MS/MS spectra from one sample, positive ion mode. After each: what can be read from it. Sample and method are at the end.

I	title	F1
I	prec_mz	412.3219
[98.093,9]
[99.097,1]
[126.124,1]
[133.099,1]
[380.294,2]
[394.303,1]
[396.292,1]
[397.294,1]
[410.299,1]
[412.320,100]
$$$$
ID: Composition C27H42NO2+; not identified further. Elutes at 670 s.

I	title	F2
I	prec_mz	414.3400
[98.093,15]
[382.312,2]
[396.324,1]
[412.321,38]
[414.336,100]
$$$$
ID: Composition C27H44NO2+; not identified further. Elutes at 688 s.

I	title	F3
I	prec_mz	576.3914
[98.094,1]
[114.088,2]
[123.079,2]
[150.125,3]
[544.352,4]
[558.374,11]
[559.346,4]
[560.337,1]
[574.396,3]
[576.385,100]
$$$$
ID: Ion formula probably C33H54NO7+. Elutes at 712 s.

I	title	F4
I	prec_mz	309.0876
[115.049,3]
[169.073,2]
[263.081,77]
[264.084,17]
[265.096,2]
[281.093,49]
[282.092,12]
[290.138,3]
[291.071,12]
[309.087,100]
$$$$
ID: [M+H]+ of C17H12N2O4, probably Flazin, O=C(O)c1cc2c([nH]c3ccccc32)c(-c2ccc(CO)o2)n1. (p = 0.73). Elutes at 719 s.
Assigned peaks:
  263.081 C16H11N2O2+ loss of CH2O2
  281.093 C16H13N2O3+ loss of CO
  309.087 C17H13N2O4+ precursor
Possible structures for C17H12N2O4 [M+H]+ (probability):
  Flazin, O=C(O)c1cc2c([nH]c3ccccc32)c(-c2ccc(CO)o2)n1: 0.73
  something else: 0.27

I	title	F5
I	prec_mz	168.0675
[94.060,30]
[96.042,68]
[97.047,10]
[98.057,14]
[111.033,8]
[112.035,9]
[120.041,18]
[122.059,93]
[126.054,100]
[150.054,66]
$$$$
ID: Ion formula probably C8H10NO3+. (p = 0.53). Elutes at 721 s.
Assigned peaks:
  122.059 C7H8NO+ loss of CH2O2
  126.054 C6H8NO2+ loss of C2H2O
  150.054 C8H8NO2+ loss of H2O

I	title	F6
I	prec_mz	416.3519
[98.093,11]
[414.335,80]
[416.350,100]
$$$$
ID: Composition C27H46NO2+; not identified further. Elutes at 728 s.

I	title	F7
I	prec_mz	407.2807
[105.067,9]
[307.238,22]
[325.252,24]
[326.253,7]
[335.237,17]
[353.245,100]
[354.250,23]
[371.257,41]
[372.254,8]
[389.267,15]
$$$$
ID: [M+H]+ of C24H38O5; probably 3-alpha-7-beta-12-keto, CC(CCC(=O)O)C1CCC2C3C(O)CC4CC(O)CCC4(C)C3CC(=O)C12C or a near isomer. (p = 0.85). Elutes at 776 s.
Assigned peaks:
  307.238 C23H31+
  325.252 C23H33O+ loss of CH6O4
  335.237 C24H31O+ loss of H8O4
  353.245 C24H33O2+ loss of 3 H2O
  371.257 C24H35O3+ loss of 2 H2O
  389.267 C24H37O4+ loss of H2O
Possible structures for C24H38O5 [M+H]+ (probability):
  3-alpha-7-beta-12-keto, CC(CCC(=O)O)C1CCC2C3C(O)CC4CC(O)CCC4(C)C3CC(=O)C12C: 0.31
  3alpha,12beta-Dihydroxy-11-oxo-5beta-cholan-24-oic Acid, CC(CCC(=O)O)C1CCC2C3CCC4CC(O)CCC4(C)C3C(=O)C(O)C12C: 0.04
  3alpha,9alpha-Dihydroxy-11-oxo-5beta-cholan-24-oic Acid, CC(CCC(=O)O)C1CCC2C3CCC4CC(O)CCC4(C)C3(O)C(=O)CC12C: 0.03
  CC(CCC(=O)O)C1CCC2C3C(O)C(=O)C4CC(O)CCC4(C)C3CCC12C: 0.03
  something else: 0.59

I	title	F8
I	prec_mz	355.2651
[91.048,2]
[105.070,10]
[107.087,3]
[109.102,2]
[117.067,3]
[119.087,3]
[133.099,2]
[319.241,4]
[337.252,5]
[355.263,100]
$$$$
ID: Ion formula probably C24H35O2+. (p = 0.61). Elutes at 814 s.
Assigned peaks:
  105.070 C8H9+
  109.102 C8H13+
  319.241 C24H31+ loss of 2 H2O
  337.252 C24H33O+ loss of H2O
  355.263 C24H35O2+ precursor

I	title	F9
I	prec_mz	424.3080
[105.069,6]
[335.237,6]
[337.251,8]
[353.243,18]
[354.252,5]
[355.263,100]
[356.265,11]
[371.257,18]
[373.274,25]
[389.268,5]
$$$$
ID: Composition C24H42NO5+; not identified further. Elutes at 819 s.

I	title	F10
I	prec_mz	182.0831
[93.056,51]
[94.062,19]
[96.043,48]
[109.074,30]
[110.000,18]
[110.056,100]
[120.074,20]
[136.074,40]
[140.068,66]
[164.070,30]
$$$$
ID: Likely formula C9H11NO3 ([M+H]+, ion C9H12NO3+). Much of the strong signal is not assigned to this ion. Elutes at 826 s.

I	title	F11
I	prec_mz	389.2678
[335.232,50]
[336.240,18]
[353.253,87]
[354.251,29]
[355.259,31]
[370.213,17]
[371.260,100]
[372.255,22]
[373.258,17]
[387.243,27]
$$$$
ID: Mass differences fit 3 H2O to 335.232. Elutes at 829 s.

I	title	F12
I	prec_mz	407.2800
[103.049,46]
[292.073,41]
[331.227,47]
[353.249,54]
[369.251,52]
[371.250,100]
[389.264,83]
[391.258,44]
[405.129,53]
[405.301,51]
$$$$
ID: Ion formula probably C24H39O5+. Much of the strong signal is not assigned to this ion. Elutes at 830 s.

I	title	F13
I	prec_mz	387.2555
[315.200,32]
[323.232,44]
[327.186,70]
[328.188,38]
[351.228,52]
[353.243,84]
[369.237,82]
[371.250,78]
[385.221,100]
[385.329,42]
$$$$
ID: Ion formula probably C24H35O4+. Much of the strong signal is not assigned to this ion. Elutes at 841 s.

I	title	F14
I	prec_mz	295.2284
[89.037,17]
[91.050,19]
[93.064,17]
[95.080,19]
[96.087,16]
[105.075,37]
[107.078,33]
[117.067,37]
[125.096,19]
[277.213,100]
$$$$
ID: Ion formula probably C18H31O3+. Much of the strong signal is not assigned to this ion. Elutes at 844 s.

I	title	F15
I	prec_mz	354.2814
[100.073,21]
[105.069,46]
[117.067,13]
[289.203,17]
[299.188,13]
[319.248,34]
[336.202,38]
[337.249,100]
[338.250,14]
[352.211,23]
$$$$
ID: Ion formula probably C24H36NO+. This ion alone may not settle the call. Elutes at 868 s.

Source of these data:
Acquired on: micrOTOF-Q II
Preparation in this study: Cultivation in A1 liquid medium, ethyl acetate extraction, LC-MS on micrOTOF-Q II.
Run type: medium control
Extract: ethyl acetate
Medium: A1 liquid medium
Material: bacterial culture extract
Method: micrOTOF-Q II
Title: Marine Bacteria from Sao / Brazil
